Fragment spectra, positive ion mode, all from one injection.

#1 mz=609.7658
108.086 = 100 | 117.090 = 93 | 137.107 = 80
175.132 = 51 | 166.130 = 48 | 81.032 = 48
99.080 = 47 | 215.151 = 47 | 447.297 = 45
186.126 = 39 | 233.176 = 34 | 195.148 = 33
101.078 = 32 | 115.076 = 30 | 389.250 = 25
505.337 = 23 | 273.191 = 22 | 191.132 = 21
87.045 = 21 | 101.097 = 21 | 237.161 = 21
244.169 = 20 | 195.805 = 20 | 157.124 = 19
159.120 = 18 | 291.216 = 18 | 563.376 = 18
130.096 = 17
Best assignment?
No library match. Formula: undetermined. Fragments with one fitting formula: 137.107 C8H13N2+, 101.097 C6H13O+. RT = 534 s

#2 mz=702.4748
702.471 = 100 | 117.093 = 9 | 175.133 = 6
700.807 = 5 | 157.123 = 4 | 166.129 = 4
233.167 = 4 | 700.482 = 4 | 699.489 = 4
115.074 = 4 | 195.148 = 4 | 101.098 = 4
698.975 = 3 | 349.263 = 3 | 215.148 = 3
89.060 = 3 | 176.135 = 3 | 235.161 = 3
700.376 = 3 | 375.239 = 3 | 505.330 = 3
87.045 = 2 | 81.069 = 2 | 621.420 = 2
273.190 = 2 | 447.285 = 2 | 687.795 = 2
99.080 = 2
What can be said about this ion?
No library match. Formula: undetermined. Fragments with one fitting formula: 157.123 C9H17O2+, 99.080 C6H11O+, 89.060 C4H9O2+, 81.069 C6H9+. Often a marker: 89.060 (polyethylene glycol unit); isomers are possible. RT = 534 s

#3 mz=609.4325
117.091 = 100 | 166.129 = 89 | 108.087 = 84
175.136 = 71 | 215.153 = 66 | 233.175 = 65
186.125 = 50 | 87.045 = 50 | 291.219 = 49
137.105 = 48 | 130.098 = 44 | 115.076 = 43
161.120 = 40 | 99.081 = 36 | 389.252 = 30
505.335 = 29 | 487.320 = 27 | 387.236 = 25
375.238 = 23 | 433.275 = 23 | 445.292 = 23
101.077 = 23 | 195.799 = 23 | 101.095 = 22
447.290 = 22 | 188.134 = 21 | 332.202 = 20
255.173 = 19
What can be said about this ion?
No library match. Formula: undetermined. Fragments with one fitting formula: 117.091 C6H13O2+, 115.076 C6H11O2+, 99.081 C6H11O+, 87.045 C4H7O2+. RT = 533 s
